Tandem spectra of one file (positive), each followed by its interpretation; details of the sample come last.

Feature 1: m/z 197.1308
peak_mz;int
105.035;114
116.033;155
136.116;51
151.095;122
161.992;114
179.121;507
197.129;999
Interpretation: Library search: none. Formula: undetermined. Mass differences fit H2O to 179.121. It comes off at 1.4 min.

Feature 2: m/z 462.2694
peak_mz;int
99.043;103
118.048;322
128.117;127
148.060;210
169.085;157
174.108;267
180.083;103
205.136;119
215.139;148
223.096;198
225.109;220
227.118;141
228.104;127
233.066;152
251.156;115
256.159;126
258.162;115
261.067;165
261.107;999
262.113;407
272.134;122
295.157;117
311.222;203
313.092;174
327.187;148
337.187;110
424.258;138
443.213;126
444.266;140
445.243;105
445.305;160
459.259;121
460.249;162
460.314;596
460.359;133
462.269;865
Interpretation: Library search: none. Formula: undetermined. Mass differences fit NH3 to 445.243. Low-mass fragments fit 128.117 C6H14N3+. It comes off at 4.0 min.

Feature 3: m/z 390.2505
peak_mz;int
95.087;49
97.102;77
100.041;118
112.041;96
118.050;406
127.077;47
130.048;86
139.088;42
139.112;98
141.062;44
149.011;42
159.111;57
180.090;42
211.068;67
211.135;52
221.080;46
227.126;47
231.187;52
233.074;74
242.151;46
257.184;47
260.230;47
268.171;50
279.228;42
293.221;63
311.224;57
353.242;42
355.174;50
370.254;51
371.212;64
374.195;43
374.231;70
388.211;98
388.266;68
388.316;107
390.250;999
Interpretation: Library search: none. Formula: undetermined. Low-mass fragments fit 118.050 C4H8NO3+, 112.041 C5H6NO2+, 100.041 C4H6NO2+, 97.102 C7H13+, 95.087 C7H11+. It comes off at 4.4 min.

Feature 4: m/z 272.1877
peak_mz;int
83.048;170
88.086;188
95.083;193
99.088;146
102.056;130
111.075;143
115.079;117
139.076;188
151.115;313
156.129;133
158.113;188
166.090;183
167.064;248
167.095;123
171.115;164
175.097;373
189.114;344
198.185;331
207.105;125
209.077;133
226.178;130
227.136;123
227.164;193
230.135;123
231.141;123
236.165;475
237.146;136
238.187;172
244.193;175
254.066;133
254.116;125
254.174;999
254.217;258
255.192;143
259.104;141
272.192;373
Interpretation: Tentative composition C14H26NO4+. A better scan would help confirm this. Estimated probability 0.65. It comes off at 4.5 min.
Peak formulas, by exact mass: 254.174 C14H24NO3+ (loss of H2O); 244.193 C13H26NO3+ (loss of CO); 237.146 C14H21O3+ (loss of H2O + NH3); 236.165 C14H22NO2+ (loss of 2 H2O); 227.164 C13H23O3+ (loss of CH3NO); 198.185 C12H24NO+ (loss of C2H2O3); 175.097 C8H15O4+ (loss of C6H11N); 171.115 C13H15+; 139.076 C8H11O2+; 102.056 C4H8NO2+; 83.048 C5H7O+

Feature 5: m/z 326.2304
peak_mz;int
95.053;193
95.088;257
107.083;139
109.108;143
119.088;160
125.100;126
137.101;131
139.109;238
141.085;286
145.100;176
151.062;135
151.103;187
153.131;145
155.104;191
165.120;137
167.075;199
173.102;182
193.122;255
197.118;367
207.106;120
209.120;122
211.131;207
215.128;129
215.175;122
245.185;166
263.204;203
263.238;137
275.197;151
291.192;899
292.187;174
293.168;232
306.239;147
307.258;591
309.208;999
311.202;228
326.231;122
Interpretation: Tentative composition C18H32NO4+. It comes off at 5.4 min.

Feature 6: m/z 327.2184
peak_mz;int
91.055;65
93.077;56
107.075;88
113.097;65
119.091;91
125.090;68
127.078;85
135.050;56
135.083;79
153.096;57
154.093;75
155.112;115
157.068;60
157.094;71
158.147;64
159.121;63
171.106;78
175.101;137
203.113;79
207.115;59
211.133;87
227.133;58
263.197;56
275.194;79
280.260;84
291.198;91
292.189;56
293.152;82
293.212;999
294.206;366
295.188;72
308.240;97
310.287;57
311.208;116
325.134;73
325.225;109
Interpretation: Tentative composition C18H31O5+. A better scan would help confirm this. It comes off at 5.6 min.

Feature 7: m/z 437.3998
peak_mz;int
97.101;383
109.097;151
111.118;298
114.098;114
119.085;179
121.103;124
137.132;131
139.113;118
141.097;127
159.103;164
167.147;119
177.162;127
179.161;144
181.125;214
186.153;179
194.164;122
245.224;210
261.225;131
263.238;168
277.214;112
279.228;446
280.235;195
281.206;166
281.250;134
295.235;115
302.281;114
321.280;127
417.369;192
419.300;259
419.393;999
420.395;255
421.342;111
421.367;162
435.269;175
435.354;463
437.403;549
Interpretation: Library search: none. Formula: undetermined. Mass differences fit H2O to 419.393. Low-mass fragments fit 139.113 C9H15O+, 121.103 C9H13+, 111.118 C8H15+, 97.101 C7H13+. It comes off at 6.3 min.

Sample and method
Sample origin: Homo sapiens
Instrument: maXis
Study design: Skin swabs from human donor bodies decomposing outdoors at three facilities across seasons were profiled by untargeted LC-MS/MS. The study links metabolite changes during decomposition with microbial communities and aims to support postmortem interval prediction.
Treatment: decomposition of donor body outdoors
Material: skin swab
Clinical group: deceased
Method: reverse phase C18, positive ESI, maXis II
Extract: 80% methanol
Dataset: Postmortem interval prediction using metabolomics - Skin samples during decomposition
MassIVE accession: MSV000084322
